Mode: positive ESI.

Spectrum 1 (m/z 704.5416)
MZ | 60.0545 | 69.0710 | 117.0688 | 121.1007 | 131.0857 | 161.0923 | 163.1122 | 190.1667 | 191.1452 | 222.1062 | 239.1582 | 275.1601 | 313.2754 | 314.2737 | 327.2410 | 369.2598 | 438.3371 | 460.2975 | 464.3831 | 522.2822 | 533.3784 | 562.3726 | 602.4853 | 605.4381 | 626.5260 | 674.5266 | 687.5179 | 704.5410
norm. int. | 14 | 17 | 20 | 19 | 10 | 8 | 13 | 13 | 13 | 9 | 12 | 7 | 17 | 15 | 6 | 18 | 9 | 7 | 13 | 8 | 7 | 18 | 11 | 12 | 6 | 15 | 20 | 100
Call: Mass differences fit CH2O to 674.5266. Fragments with one fitting formula: 131.0857 C10H11+, 121.1007 C9H13+, 117.0688 C9H9+. Formula: undetermined. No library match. Elutes at 9.8 min.

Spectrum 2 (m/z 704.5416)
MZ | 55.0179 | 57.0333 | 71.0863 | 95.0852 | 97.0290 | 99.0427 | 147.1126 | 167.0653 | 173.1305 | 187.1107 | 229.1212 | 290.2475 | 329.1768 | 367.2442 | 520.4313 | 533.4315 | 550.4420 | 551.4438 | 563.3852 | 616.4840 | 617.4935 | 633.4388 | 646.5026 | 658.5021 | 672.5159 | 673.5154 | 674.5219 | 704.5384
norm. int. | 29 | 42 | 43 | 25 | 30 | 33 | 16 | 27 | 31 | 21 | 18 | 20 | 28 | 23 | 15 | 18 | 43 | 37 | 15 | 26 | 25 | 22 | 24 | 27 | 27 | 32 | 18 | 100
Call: Fragments with one fitting formula: 95.0852 C7H11+, 57.0333 C3H5O+, 55.0179 C3H3O+. Formula: undetermined. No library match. Elutes at 9.8 min.

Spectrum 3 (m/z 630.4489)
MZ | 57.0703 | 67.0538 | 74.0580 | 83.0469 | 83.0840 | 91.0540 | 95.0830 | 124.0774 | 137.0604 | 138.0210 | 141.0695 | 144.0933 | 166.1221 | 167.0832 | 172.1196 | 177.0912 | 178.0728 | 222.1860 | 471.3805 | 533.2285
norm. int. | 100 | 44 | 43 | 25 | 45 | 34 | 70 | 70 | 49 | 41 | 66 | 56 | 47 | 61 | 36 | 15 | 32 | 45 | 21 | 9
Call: Fragments with one fitting formula: 166.1221 C10H16NO+, 141.0695 C11H9+, 91.0540 C7H7+, 67.0538 C5H7+, 57.0703 C4H9+. Formula: undetermined. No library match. Elutes at 9.8 min.

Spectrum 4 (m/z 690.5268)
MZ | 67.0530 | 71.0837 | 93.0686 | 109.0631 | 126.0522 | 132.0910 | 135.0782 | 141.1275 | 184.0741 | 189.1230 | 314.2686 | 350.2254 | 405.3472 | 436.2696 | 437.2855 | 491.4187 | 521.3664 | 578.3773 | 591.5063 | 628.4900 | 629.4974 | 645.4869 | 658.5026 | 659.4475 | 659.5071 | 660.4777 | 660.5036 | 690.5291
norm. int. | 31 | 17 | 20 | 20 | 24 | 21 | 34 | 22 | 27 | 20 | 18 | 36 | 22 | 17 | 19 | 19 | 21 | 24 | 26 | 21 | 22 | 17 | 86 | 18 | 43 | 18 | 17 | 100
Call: Fragments with one fitting formula: 141.1275 C9H17O+, 93.0686 C7H9+. Formula: undetermined. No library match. Elutes at 9.9 min.

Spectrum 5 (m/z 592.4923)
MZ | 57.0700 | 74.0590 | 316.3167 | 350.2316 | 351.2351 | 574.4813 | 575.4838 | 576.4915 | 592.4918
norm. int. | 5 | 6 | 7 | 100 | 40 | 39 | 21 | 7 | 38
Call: Mass differences fit H2O to 574.4813. Fragments with one fitting formula: 74.0590 C3H8NO+, 57.0700 C4H9+. Formula: undetermined. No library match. Elutes at 9.8 min.

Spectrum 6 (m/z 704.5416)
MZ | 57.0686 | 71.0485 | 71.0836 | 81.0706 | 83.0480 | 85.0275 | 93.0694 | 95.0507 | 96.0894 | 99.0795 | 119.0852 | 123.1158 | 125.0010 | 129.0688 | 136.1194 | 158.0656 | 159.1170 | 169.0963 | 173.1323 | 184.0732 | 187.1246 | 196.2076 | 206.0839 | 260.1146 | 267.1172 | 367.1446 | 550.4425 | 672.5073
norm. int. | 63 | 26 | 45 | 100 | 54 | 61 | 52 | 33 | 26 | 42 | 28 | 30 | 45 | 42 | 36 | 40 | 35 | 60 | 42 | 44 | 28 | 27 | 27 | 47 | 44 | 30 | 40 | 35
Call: Fragments with one fitting formula: 173.1323 C13H17+, 159.1170 C12H15+, 129.0688 C10H9+, 123.1158 C9H15+, 119.0852 C9H11+, 93.0694 C7H9+, 85.0275 C4H5O2+. Formula: undetermined. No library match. Elutes at 9.8 min.

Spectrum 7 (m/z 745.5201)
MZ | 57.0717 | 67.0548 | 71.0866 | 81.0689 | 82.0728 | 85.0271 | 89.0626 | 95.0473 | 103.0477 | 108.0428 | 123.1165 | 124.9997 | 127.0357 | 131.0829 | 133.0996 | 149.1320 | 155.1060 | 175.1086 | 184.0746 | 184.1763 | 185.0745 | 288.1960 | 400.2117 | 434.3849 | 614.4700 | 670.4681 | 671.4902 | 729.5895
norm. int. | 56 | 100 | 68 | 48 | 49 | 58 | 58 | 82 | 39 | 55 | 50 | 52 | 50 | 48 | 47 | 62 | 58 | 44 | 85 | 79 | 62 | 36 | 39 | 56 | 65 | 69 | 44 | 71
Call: Fragments with one fitting formula: 155.1060 C9H15O2+, 149.1320 C11H17+, 123.1165 C9H15+, 85.0271 C4H5O2+, 81.0689 C6H9+, 67.0548 C5H7+. Formula: undetermined. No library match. Elutes at 9.8 min.

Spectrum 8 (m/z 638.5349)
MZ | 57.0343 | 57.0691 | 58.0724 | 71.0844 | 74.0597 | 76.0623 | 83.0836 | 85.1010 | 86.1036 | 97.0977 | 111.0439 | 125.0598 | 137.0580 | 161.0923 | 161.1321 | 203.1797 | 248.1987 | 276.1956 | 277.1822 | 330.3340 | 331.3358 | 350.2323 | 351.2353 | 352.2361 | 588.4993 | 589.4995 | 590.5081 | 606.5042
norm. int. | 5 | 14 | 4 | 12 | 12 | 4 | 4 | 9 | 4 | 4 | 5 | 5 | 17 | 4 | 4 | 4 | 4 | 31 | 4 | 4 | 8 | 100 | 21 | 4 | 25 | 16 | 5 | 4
label | - | C4H9+ | - | C5H11+ | C3H8NO+ | - | - | C6H13+ | - | - | C6H7O2+ | C7H9O2+ | - | - | - | - | - | C17H26NO2+ | - | C20H44NO2+ | C24H43+ | C20H32NO4+ | - | - | - | - | C37H68NO4+ (loss of CH4O2) | -
Call: Ion C38H72NO6+, likely [M+H]+ of C38H71NO6; structure open. Estimated probability 0.81. Elutes at 9.9 min.

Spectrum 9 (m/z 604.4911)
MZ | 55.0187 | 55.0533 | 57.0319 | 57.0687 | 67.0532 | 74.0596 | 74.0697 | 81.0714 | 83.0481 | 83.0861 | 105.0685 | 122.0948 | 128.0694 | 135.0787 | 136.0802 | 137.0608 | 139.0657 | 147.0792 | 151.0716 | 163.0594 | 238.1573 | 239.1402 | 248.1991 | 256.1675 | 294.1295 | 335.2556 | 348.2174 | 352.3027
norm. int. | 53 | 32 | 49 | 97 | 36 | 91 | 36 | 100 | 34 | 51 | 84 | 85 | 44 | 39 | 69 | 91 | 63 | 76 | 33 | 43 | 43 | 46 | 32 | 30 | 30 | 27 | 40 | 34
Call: Fragments with one fitting formula: 105.0685 C8H9+, 74.0596 C3H8NO+, 67.0532 C5H7+, 55.0533 C4H7+. Formula: undetermined. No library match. Elutes at 9.8 min.

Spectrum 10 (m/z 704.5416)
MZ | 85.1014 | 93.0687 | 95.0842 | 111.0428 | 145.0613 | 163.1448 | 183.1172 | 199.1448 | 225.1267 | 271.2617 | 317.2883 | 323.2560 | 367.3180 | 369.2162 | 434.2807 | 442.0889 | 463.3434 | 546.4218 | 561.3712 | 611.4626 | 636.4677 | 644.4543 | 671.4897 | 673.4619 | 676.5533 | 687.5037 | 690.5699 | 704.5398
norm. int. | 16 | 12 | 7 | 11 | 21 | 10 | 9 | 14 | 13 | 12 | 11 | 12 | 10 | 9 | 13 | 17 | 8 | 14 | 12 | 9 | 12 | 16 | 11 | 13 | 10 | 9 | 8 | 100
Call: Fragments with one fitting formula: 95.0842 C7H11+, 93.0687 C7H9+, 85.1014 C6H13+. Formula: undetermined. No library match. Elutes at 9.8 min.

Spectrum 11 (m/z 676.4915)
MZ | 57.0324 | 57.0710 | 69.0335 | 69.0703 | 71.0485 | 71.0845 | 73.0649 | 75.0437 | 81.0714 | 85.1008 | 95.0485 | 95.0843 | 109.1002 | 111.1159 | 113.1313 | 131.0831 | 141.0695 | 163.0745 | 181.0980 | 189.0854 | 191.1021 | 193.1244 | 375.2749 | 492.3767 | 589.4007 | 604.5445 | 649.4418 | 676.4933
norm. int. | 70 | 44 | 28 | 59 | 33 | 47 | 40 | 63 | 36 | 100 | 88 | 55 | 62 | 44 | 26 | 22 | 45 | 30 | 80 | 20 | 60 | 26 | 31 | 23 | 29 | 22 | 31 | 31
label | C3H5O+ | - | C4H5O+ | C5H9+ | C4H7O+ | C5H11+ | C4H9O+ | C3H7O2+ | - | C6H13+ | C6H7O+ | C7H11+ | C8H13+ | C8H15+ | C8H17+ | - | C11H9+ | C10H11O2+ | C9H18KO+ | - | - | - | - | C28H55KNO3+ (loss of C10H16O3) | - | - | - | precursor
Call: Ion C38H71KNO6+, likely [M+K]+ of C38H71NO6; structure open. This ion alone may not settle the call. Estimated probability 0.76. Elutes at 9.9 min.

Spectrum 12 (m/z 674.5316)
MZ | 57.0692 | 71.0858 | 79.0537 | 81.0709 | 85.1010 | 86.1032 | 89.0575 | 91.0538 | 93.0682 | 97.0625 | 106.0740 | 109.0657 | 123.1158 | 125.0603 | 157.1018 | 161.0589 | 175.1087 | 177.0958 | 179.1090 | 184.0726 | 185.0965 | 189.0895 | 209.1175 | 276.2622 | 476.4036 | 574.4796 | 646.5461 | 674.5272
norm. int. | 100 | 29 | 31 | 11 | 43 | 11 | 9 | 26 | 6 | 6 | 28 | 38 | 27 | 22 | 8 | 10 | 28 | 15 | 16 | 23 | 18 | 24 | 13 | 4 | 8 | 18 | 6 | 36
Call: Fragments with one fitting formula: 123.1158 C9H15+, 91.0538 C7H7+, 85.1010 C6H13+, 79.0537 C6H7+, 71.0858 C5H11+, 57.0692 C4H9+. Formula: undetermined. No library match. Elutes at 9.8 min.

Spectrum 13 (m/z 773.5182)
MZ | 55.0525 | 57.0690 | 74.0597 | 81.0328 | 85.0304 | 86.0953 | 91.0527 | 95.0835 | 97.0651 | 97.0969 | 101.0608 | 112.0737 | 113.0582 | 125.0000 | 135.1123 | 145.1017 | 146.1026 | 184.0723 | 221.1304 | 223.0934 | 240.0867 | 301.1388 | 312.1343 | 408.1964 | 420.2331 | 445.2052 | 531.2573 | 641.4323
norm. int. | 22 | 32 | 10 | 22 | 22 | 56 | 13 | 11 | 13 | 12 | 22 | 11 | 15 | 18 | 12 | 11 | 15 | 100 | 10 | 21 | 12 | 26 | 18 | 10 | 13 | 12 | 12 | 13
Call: Fragments with one fitting formula: 135.1123 C5H15N2O2+, 97.0651 C6H9O+, 86.0953 C5H12N+, 74.0597 C3H8NO+, 57.0690 C4H9+. Formula: undetermined. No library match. Elutes at 9.8 min.

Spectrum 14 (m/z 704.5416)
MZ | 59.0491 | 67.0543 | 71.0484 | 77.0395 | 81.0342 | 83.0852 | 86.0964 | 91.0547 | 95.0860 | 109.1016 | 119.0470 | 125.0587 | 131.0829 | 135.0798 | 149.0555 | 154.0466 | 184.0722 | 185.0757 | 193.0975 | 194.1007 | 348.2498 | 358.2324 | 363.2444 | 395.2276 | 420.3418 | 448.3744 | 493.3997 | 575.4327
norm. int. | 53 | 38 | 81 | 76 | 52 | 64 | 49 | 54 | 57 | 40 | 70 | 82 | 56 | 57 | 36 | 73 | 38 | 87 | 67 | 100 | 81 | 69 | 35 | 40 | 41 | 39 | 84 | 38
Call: Fragments with one fitting formula: 109.1016 C8H13+, 91.0547 C7H7+, 86.0964 C5H12N+, 83.0852 C6H11+, 67.0543 C5H7+, 59.0491 C3H7O+. Formula: undetermined. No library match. Elutes at 9.8 min.

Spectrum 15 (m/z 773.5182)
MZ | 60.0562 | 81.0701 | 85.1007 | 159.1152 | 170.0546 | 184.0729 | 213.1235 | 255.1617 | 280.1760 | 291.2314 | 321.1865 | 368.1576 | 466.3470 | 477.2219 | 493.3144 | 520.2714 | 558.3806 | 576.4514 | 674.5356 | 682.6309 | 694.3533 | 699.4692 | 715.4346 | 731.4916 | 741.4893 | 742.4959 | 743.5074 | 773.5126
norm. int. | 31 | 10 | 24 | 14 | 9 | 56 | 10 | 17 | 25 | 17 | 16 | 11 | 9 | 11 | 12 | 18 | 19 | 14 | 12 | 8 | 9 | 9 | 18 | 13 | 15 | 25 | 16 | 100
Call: Mass differences fit CH4O to 741.4893. Fragments with one fitting formula: 170.0546 C6H8N3O3+, 159.1152 C12H15+, 85.1007 C6H13+, 81.0701 C6H9+. Formula: undetermined. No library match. Elutes at 9.8 min.

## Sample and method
Sample origin: Tunicata
Instrument: 6545 Q-TOF LC/MS
Preparation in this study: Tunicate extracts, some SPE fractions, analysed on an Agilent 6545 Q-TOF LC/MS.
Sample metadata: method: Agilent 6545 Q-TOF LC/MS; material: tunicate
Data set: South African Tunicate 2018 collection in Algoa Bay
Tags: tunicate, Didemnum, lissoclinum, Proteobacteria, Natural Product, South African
